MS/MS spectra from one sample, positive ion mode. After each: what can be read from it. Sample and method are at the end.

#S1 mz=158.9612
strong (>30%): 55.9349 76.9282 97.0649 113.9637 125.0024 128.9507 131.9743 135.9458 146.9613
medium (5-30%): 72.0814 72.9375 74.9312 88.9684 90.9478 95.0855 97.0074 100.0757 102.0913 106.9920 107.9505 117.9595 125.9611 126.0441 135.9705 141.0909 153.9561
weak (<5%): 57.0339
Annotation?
Likely inorganic or metal-containing ion. (p = 0.80). Elutes at 233 s.

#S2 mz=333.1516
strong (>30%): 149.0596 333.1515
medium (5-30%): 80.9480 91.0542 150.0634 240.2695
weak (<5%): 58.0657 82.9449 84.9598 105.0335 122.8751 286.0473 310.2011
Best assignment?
Best ion formula, uncertain: C18H22NO5+. What was isolated is the M+1 isotope of that ion. (p = 0.73). Elutes at 233 s.

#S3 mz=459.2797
strong (>30%): 89.0597 [C4H9O2+] 133.0859
medium (5-30%): 73.0287 [C3H5O2+] 87.0442 [C4H7O2+] 177.1123 [C8H17O4+]
weak (<5%): 80.9479
Identity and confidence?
[M+H]+ of C20H42O11; best candidate, uncertain: decaethylene glycol, OCCOCCOCCOCCOCCOCCOCCOCCOCCOCCO. Likely class: Organooxygen compounds. (p = 0.67). Elutes at 234 s.
Candidates for C20H42O11 [M+H]+, with the chance of each: 0.67 decaethylene glycol, OCCOCCOCCOCCOCCOCCOCCOCCOCCOCCO; 0.33 none of these

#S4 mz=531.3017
strong (>30%): 73.0286 [C3H5O2+] 89.0598 [C4H9O2+] 133.0858
medium (5-30%): 80.9479 272.7575
weak (<5%): 50.0693
What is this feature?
Best ion formula, uncertain: C23H47O13+. (p = 0.70). Elutes at 236 s.
Candidates for C23H46O13 [M+H]+, with the chance of each: 0.11 O=C(O)CCOCCOCCOCCOCCOCCOCCOCCOCCOCCOCCO; 0.07 O=COCCOCCOCCOCCOCCOCCOCCOCCOCCOCCOCCO (in silico); 0.06 COC(=O)COCCOCCOCCOCCOCCOCCOCCOCCOCCOCCO; 0.76 none of these

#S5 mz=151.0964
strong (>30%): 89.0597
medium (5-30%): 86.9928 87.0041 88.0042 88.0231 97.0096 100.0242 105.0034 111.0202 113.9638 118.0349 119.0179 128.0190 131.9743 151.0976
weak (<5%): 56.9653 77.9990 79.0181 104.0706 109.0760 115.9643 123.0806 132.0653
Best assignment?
Likely Triethylene glycol, OCCOCCOCCO (C6H14O4, [M+H]+). Some main peaks are unassigned, so the spectrum may be mixed. Elutes at 236 s.

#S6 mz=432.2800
strong (>30%): 89.0597 [C4H9O2+ (*CCOCCO)] 133.0859
medium (5-30%): 80.9479 87.0441 [C4H7O2+] 177.1120 [C8H17O4+ (*CCOCCOCCOCCO)] 415.2552 [C18H39O10+ loss of NH3]
Which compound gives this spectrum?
Likely Nonaethylene glycol, OCCOCCOCCOCCOCCOCCOCCOCCOCCO (C18H38O10, [M+NH4]+). Likely class: Organooxygen compounds. (p = 0.88). Elutes at 237 s.
Candidates for C18H38O10 [M+NH4]+, with the chance of each: 0.88 Nonaethylene glycol, OCCOCCOCCOCCOCCOCCOCCOCCOCCO; 0.12 none of these

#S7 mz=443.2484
strong (>30%): 73.0286 [C3H5O2+] 89.0597 [C4H9O2+] 133.0859
medium (5-30%): 80.9479 177.1122 [C8H17O4+]
What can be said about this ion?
Likely formula C19H38O11 ([M+H]+, ion C19H39O11+). (p = 0.76). Elutes at 237 s.
Candidates for C19H38O11 [M+H]+, with the chance of each: 0.17 O=COCCOCCOCCOCCOCCOCCOCCOCCOCCO (in silico); 0.05 O=C(O)CCOCCOCCOCCOCCOCCOCCOCCOCCO; 0.78 none of these

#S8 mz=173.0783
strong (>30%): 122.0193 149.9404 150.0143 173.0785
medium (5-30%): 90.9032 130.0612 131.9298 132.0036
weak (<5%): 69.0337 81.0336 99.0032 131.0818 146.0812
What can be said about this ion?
Best ion formula, uncertain: C6H14NaO4+. This scan alone may not settle the call. Some main peaks are unassigned, so the spectrum may be mixed. Elutes at 237 s.

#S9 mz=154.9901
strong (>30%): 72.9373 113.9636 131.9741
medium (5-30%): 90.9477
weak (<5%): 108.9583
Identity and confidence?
Likely inorganic or metal-containing ion. (p = 0.80). Elutes at 238 s.

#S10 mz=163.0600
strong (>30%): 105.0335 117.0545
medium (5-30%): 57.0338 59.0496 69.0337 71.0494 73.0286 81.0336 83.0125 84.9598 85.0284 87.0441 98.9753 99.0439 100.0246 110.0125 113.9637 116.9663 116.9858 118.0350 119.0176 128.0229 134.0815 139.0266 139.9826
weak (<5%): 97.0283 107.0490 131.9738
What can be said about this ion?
Best ion formula, uncertain: C6H11O5+. Elutes at 239 s.

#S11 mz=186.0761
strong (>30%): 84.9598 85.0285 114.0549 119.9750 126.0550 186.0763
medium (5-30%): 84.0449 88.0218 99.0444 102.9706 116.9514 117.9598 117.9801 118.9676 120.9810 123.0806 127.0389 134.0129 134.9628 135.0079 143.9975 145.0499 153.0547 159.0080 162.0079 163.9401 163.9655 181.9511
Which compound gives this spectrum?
Composition C8H12NO4+; not identified further. Elutes at 240 s.

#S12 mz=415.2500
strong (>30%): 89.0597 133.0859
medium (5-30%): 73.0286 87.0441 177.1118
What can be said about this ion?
By mass alone: 89.0597 C4H9O2+, 87.0441 C4H7O2+, 73.0286 C3H5O2+. Ranked ion formulas (unconfirmed): C22H39O5S+ 0.36. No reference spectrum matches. Elutes at 241 s.

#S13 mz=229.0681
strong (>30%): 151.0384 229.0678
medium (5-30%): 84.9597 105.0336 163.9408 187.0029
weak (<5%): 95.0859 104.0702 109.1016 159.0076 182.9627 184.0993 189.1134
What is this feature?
No formula scored well. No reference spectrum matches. Elutes at 244 s.

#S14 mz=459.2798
strong (>30%): 89.0597 [C4H9O2+] 133.0859
medium (5-30%): 73.0287 [C3H5O2+] 87.0441 [C4H7O2+] 177.1126 [C8H17O4+]
Which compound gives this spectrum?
[M+H]+ of C20H42O11; best candidate, uncertain: decaethylene glycol, OCCOCCOCCOCCOCCOCCOCCOCCOCCOCCO. Likely class: Organooxygen compounds. (p = 0.67). Elutes at 245 s.
Candidates for C20H42O11 [M+H]+, with the chance of each: 0.67 decaethylene glycol, OCCOCCOCCOCCOCCOCCOCCOCCOCCOCCO; 0.33 none of these

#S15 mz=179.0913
strong (>30%): 73.0286 [C3H5O2+]
medium (5-30%): 56.9652 89.0597 [C4H9O2+ loss of C3H6O3] 97.9912 116.0019
weak (<5%): 85.0285 [C4H5O2+ loss of C3H10O3] 119.0491 155.9746
Annotation?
Best ion formula, uncertain: C7H15O5+. (p = 0.63). Elutes at 246 s.
Candidates for C7H14O5 [M+H]+, with the chance of each: 0.40 2-[2-(2-hydroxyethoxy)ethoxy]ethyl formate, O=COCCOCCOCCO; 0.60 none of these

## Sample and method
Acquired on: Q Exactive
Study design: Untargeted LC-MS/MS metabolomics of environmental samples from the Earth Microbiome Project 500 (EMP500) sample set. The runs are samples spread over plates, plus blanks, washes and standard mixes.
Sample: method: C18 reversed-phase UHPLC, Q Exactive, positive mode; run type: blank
Title: EMP 500 Metabolomics
Accession: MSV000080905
